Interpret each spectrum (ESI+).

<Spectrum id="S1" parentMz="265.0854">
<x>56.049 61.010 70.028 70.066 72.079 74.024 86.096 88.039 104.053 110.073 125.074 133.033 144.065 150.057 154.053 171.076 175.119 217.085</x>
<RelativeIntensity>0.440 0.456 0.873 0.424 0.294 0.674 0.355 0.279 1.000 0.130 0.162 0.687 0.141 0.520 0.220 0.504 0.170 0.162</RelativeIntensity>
<assignment>"C3H6N+" "C2H5S+" "C3H4NO+" "C4H8N+" "" "C2H4NO2+" "C5H12N+" "C3H6NO2+" "C4H10NS+" "" "" "C5H9O2S+" "C6H10NO3+" "" "C4H12NO3S+" "C7H11N2O3+ loss of C2H6O2S" "" ""</assignment>
</Spectrum>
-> [M+H]+ of C9H16N2O5S; best candidate, uncertain: CSCCC(NC(=O)CC(N)C(=O)O)C(=O)O. Confidence 0.64. Observed at 178 s.
Structure candidates for C9H16N2O5S [M+H]+, most likely first: CSCCC(NC(=O)CC(N)C(=O)O)C(=O)O: 0.64; Asp-Met, CSCCC(NC(=O)C(N)CC(=O)O)C(=O)O: 0.04; none of these: 0.32

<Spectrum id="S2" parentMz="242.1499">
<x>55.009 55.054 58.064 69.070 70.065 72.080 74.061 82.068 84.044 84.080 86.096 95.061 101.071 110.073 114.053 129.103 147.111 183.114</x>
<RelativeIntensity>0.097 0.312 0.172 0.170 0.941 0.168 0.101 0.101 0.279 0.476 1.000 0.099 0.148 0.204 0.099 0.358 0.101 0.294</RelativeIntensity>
<assignment>"" "C4H7+" "C3H8N+" "C5H9+" "C4H8N+" "C4H10N+" "C3H8NO+" "" "C4H6NO+" "C5H10N+" "C5H12N+" "C5H7N2+" "C4H9N2O+" "" "" "C6H13N2O+" "" "C9H15N2O2+ loss of C2H5NO"</assignment>
</Spectrum>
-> Ion formula probably C11H20N3O3+. Confidence 0.59. Observed at 168 s.

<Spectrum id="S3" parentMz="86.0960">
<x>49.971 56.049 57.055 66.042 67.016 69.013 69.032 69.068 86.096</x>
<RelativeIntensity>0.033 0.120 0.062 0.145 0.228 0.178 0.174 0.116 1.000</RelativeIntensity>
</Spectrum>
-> The ion is C5H12N+. This scan alone may not settle the call. Observed at 152 s.

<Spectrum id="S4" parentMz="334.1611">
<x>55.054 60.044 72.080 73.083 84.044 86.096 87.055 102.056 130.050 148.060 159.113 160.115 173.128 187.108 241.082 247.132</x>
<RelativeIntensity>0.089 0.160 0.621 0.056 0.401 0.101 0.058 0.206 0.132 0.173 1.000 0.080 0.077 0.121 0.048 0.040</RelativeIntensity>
<assignment>"C4H7+" "C2H6NO+" "C4H10N+" "" "C4H6NO+" "C5H12N+" "C3H7N2O+" "C4H8NO2+" "C5H8NO3+" "C5H10NO4+" "C7H15N2O2+" "" "C8H17N2O2+" "C8H15N2O3+" "C10H13N2O5+ loss of C3H11NO2" ""</assignment>
</Spectrum>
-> Tentatively Ser-Val-Glu, CC(C)C(NC(=O)C(N)CO)C(=O)NC(CCC(=O)O)C(=O)O or a related isomer (C13H23N3O7, [M+H]+). Confidence 0.55. Observed at 157 s.
Structure candidates for C13H23N3O7 [M+H]+, most likely first: Ser-Val-Glu, CC(C)C(NC(=O)C(N)CO)C(=O)NC(CCC(=O)O)C(=O)O: 0.55; none of these: 0.45

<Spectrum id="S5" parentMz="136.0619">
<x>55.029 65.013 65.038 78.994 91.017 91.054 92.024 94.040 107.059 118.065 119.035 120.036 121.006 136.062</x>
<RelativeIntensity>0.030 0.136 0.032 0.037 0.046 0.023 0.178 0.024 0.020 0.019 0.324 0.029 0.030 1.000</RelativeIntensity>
<assignment>"C2H3N2+ loss of C3H3N3" "C3HN2+ loss of C2H5N3" "" "" "C4HN3+•" "" "C4H2N3+ loss of CH4N2" "C4H4N3+ loss of CH2N2" "" "" "C5H3N4+ loss of NH3" "" "" "C5H6N5+ precursor"</assignment>
</Spectrum>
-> The ion is C5H6N5+. This scan alone may not settle the call. Confidence 0.98. Observed at 166 s.

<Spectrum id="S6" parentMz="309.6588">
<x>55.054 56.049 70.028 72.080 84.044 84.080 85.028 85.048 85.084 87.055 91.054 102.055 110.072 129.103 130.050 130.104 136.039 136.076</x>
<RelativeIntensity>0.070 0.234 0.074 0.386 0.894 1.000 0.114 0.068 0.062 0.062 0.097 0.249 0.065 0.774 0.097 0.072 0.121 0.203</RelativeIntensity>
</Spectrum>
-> Fragments with one fitting formula: 102.055 C4H8NO2+, 91.054 C7H7+, 87.055 C3H7N2O+, 85.028 C4H5O2+, 84.080 C5H10N+, 84.044 C4H6NO+, 72.080 C4H10N+, 70.028 C3H4NO+, 56.049 C3H6N+, 55.054 C4H7+. No confident formula. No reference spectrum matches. Observed at 154 s.

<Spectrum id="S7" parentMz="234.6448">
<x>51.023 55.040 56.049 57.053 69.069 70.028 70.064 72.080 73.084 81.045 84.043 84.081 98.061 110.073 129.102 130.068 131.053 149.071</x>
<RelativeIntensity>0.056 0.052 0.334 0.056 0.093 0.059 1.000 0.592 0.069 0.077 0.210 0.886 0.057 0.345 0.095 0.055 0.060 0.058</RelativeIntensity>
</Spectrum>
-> No confident formula. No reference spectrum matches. Observed at 171 s.

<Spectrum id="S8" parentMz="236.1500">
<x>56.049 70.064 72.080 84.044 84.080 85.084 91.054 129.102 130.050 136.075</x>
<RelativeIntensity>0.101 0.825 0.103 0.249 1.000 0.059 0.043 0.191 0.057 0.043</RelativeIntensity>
<assignment>"C3H6N+" "C4H8N+" "C4H10N+" "C4H6NO+" "C5H10N+" "" "C7H7+" "C6H13N2O+" "" "C8H10NO+"</assignment>
</Spectrum>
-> Ion formula probably C11H18N5O+. This ion alone may not settle the call. Confidence 0.72. Observed at 160 s.

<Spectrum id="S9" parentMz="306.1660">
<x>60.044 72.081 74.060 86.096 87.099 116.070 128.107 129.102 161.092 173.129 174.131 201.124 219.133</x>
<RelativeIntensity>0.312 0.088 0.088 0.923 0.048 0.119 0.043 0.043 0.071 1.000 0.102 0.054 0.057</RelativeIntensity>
<assignment>"C2H6NO+" "C4H10N+" "C3H8NO+" "C5H12N+" "" "" "C7H14NO+" "C6H13N2O+" "C6H13N2O3+" "C8H17N2O2+" "" "C9H17N2O3+" ""</assignment>
</Spectrum>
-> Ion C12H24N3O6+, likely [M+H]+ of C12H23N3O6; structure open. Likely class: Polypeptides. Confidence 0.96. Observed at 168 s.
Structure candidates for C12H23N3O6 [M+H]+, most likely first: Ser-Leu-Ser, CC(C)CC(NC(=O)C(N)CO)C(=O)NC(CO)C(=O)O: 0.16; Ser-Ile-Ser, CCC(C)C(NC(=O)C(N)CO)C(=O)NC(CO)C(=O)O: 0.04; none of these: 0.80

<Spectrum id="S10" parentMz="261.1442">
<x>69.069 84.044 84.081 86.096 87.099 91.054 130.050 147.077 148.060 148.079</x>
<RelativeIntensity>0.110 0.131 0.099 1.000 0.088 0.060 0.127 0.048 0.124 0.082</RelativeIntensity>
<assignment>"" "C4H6NO+" "C5H10N+" "C5H12N+" "" "C7H7+" "C5H8NO3+" "C5H11N2O3+" "" ""</assignment>
</Spectrum>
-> Tentatively Leu-Glu, CC(C)CC(N)C(=O)NC(CCC(=O)O)C(=O)O or a related isomer (C11H20N2O5, [M+H]+). Likely class: Carboxylic acids and derivatives. This scan alone may not settle the call. Confidence 0.54. Observed at 179 s.
Structure candidates for C11H20N2O5 [M+H]+, most likely first: Leu-Glu, CC(C)CC(N)C(=O)NC(CCC(=O)O)C(=O)O: 0.08; gamma-Glutamylleucine, CC(C)CC(NC(=O)CCC(N)C(=O)O)C(=O)O: 0.03; none of these: 0.89

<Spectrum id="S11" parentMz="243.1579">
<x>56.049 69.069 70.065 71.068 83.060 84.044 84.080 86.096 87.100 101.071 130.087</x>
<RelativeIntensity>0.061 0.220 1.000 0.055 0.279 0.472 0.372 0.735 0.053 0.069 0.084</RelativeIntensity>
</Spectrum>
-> Fragments with one fitting formula: 86.096 C5H12N+, 84.080 C5H10N+, 83.060 C4H7N2+, 70.065 C4H8N+, 69.069 C5H9+, 56.049 C3H6N+. No confident formula. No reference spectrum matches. Observed at 172 s.

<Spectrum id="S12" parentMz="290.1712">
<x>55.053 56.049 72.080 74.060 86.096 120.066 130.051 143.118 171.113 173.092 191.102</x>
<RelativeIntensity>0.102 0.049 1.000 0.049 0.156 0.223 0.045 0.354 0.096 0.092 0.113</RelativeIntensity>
<assignment>"C4H7+" "C3H6N+" "C4H10N+" "C3H8NO+" "C5H12N+" "C4H10NO3+" "C5H8NO3+" "C7H15N2O+" "C8H15N2O2+" "C7H13N2O3+" "C7H15N2O4+ loss of C5H9NO"</assignment>
</Spectrum>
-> Tentatively Val-Ala-Thr, CC(NC(=O)C(N)C(C)C)C(=O)NC(C(=O)O)C(C)O or a related isomer (C12H23N3O5, [M+H]+). Confidence 0.57. Observed at 156 s.
Structure candidates for C12H23N3O5 [M+H]+, most likely first: Val-Ala-Thr, CC(NC(=O)C(N)C(C)C)C(=O)NC(C(=O)O)C(C)O: 0.57; Ala-Val-Thr, CC(N)C(=O)NC(C(=O)NC(C(=O)O)C(C)O)C(C)C: 0.03; none of these: 0.40

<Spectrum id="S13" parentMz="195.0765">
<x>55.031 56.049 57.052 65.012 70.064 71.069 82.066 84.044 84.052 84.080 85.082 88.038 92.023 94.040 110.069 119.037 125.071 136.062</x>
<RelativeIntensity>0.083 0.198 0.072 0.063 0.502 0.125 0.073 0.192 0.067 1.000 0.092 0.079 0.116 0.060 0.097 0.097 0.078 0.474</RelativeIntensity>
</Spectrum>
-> Ion C9H11N2O3+, likely [M+H]+ of C9H10N2O3; structure open. Observed at 151 s.

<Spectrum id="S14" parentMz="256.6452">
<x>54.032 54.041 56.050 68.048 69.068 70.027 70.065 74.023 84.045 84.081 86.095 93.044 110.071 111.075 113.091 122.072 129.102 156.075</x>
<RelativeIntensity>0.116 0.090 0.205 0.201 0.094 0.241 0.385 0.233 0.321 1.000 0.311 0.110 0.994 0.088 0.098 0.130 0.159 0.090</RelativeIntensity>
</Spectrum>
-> Fragments with one fitting formula: 56.050 C3H6N+. No confident formula. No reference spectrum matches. Observed at 169 s.

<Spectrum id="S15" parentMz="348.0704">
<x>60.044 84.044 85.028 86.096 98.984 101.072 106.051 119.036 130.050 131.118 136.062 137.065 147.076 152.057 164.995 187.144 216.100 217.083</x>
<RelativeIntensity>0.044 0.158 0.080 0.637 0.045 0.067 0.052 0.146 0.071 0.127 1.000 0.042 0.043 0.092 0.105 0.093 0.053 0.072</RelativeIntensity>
<assignment>"C2H6NO+" "C4H6NO+" "C4H5O2+" "C5H12N+" "H4O4P+" "C4H9N2O+" "C3H8NO3+" "C5H3N4+" "C5H8NO3+" "" "C5H6N5+" "" "C5H11N2O3+" "C5H6N5O+" "C4H6O5P+" "" "" ""</assignment>
</Spectrum>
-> Tentatively 3'-AMP, Nc1ncnc2c1ncn2C1OC(CO)C(OP(=O)(O)O)C1O or a related isomer (C10H14N5O7P, [M+H]+). Confidence 0.59. Observed at 162 s.
Structure candidates for C10H14N5O7P [M+H]+, most likely first: 2'-Adenylic acid, Nc1ncnc2c1ncn2C1OC(CO)C(O)C1OP(=O)(O)O: 0.30; 3'-AMP, Nc1ncnc2c1ncn2C1OC(CO)C(OP(=O)(O)O)C1O: 0.05; none of these: 0.65

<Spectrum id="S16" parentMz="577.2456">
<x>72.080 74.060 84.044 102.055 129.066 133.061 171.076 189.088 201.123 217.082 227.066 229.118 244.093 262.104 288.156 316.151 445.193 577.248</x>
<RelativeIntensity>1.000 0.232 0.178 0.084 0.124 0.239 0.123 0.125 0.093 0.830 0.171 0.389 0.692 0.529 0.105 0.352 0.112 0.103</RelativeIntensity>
<assignment>"C4H10N+" "C3H8NO+" "C4H6NO+" "C4H8NO2+" "C5H9N2O2+" "C4H9N2O3+" "C7H11N2O3+" "" "C9H17N2O3+" "C8H13N2O5+" "C9H11N2O5+" "C10H17N2O4+" "C9H14N3O5+" "C9H16N3O6+" "C12H22N3O5+" "C13H22N3O6+" "C18H29N4O9+" "C22H37N6O12+ precursor"</assignment>
</Spectrum>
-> Ion C22H37N6O12+, likely [M+H]+ of C22H36N6O12; structure open. Confidence 0.90. Observed at 176 s.
Structure candidates for C22H36N6O12 [M+H]+, most likely first: CC(C)C(NC(=O)C(CC(=O)O)NC(=O)C(N)C(C)O)C(=O)NC(CCC(=O)O)C(=O)NC(CC(N)=O)C(=O)O (in silico): 0.10; none of these: 0.90

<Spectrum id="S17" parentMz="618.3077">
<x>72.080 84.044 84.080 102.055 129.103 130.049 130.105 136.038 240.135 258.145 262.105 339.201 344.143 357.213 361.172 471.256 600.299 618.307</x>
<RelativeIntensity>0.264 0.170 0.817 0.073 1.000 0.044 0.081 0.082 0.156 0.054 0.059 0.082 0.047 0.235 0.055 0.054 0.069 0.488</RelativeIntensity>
<assignment>"C4H10N+" "C4H6NO+" "C5H10N+" "C4H8NO2+" "C6H13N2O+" "" "" "" "C11H18N3O3+" "" "" "C15H31O8+" "" "" "" "" "C25H42N7O10+ loss of H2O" "C25H44N7O11+ precursor"</assignment>
</Spectrum>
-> Ion C25H44N7O11+, likely [M+H]+ of C25H43N7O11; structure open. Confidence 0.84. Observed at 154 s.

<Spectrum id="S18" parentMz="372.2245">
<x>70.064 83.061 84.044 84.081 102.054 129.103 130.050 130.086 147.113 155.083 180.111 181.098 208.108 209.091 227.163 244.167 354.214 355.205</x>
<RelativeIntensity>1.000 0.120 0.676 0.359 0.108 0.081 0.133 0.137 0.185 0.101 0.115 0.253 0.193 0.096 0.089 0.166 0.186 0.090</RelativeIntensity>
<assignment>"" "C4H7N2+" "C4H6NO+" "C5H10N+" "C4H8NO2+" "C6H13N2O+" "C5H8NO3+" "C6H12NO2+" "C6H15N2O2+" "C7H11N2O2+" "" "C9H13N2O2+" "C10H14N3O2+" "C10H13N2O3+" "" "" "C16H28N5O4+ loss of H2O" ""</assignment>
</Spectrum>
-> Ion C16H30N5O5+, likely [M+H]+ of C16H29N5O5; structure open. Confidence 0.96. Observed at 170 s.
Structure candidates for C16H29N5O5 [M+H]+, most likely first: Gln-Pro-Lys, NCCCCC(NC(=O)C1CCCN1C(=O)C(N)CCC(N)=O)C(=O)O: 0.34; none of these: 0.66

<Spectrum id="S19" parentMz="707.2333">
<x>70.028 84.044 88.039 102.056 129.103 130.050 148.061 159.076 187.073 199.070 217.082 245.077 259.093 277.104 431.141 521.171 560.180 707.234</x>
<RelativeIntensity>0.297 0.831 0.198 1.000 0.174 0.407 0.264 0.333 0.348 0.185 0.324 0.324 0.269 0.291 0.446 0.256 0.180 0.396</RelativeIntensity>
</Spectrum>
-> Fragments with one fitting formula: 159.076 C6H11N2O3+, 130.050 C5H8NO3+, 129.103 C6H13N2O+, 102.056 C4H8NO2+, 88.039 C3H6NO2+, 84.044 C4H6NO+, 70.028 C3H4NO+. No confident formula. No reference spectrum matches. Observed at 169 s.

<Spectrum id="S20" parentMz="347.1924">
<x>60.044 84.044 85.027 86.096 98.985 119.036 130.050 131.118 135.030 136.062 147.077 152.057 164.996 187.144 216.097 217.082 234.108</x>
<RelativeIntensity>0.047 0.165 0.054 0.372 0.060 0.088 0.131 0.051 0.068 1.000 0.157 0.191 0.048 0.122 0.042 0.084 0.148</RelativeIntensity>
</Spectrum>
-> Ion C14H27N4O6+, likely [M+H]+ of C14H26N4O6; structure open. Observed at 160 s.

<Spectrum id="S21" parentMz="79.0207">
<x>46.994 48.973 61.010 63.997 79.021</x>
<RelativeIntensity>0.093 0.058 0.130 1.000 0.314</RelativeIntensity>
<assignment>"CH3S+ loss of CH4O" "" "C2H5S+ loss of H2O" "" "C2H7OS+ precursor"</assignment>
</Spectrum>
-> Likely Dimethyl sulfoxide, C[S+](C)[O-] (C2H6OS, [M+H]+). Confidence 0.78. Observed at 174 s.
Structure candidates for C2H6OS [M+H]+, most likely first: Dimethyl sulfoxide, C[S+](C)[O-]: 0.78; none of these: 0.22

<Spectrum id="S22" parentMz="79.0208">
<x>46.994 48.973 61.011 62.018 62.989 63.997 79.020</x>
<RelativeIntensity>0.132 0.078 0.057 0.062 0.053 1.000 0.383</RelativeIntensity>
<assignment>"" "" "C2H5S+ loss of H2O" "" "CH3OS+ loss of CH4" "" "C2H7OS+ precursor"</assignment>
</Spectrum>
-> Likely Dimethyl sulfoxide, C[S+](C)[O-] (C2H6OS, [M+H]+). Confidence 0.78. Observed at 174 s.
Structure candidates for C2H6OS [M+H]+, most likely first: Dimethyl sulfoxide, C[S+](C)[O-]: 0.78; none of these: 0.22

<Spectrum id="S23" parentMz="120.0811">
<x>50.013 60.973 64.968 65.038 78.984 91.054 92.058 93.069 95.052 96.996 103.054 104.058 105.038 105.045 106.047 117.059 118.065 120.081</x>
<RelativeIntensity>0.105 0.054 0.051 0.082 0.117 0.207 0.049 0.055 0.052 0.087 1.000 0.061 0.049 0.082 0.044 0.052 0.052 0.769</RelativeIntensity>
<assignment>"" "" "" "C5H5+ loss of C3H5N" "" "C7H7+ loss of CH3N" "" "" "" "" "C8H7+ loss of NH3" "" "" "" "" "" "" "C8H10N+ precursor"</assignment>
</Spectrum>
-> The ion is C8H10N+. This scan alone may not settle the call. Confidence 0.98. Observed at 172 s.

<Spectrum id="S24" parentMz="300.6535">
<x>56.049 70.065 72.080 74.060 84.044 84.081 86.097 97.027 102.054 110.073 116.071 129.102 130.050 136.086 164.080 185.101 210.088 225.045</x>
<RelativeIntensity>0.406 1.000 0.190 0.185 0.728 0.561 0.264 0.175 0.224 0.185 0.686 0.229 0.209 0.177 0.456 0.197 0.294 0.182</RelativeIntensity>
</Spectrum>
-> Fragments with one fitting formula: 86.097 C5H12N+, 84.081 C5H10N+, 84.044 C4H6NO+, 74.060 C3H8NO+, 70.065 C4H8N+, 56.049 C3H6N+. No confident formula. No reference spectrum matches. Observed at 155 s.

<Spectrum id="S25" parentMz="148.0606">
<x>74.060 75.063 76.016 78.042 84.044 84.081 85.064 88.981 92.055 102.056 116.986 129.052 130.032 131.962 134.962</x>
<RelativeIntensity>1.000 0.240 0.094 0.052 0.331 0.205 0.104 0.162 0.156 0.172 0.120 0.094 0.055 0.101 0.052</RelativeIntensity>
<assignment>"C3H8NO+ loss of C2H2O3" "" "" "" "C4H6NO+ loss of CH2O2 + H2O" "" "" "" "" "" "" "" "" "" ""</assignment>
</Spectrum>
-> Ion C5H10NO4+, likely [M+H]+ of C5H9NO4; structure open. Likely class: Carboxylic acids and derivatives. This scan alone may not settle the call. Confidence 0.83. Observed at 150 s.
Structure candidates for C5H9NO4 [M+H]+, most likely first: 3-(Carboxymethylamino)propanoic acid, O=C(O)CCNCC(=O)O: 0.06; glutamic acid, NC(CCC(=O)O)C(=O)O: 0.04; none of these: 0.90

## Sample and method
Sample origin: Pseudomonas aeruginosa
Instrument: timsTOF Pro
Study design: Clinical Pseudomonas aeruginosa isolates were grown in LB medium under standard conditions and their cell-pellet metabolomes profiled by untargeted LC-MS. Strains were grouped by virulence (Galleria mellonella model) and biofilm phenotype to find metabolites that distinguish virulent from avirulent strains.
Medium: LB medium
Method: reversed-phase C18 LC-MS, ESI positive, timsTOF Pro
Extract: methanol
Strain: isolate F2166
Material: bacterial cell pellet
Time: grown to OD600 about 2
Dataset: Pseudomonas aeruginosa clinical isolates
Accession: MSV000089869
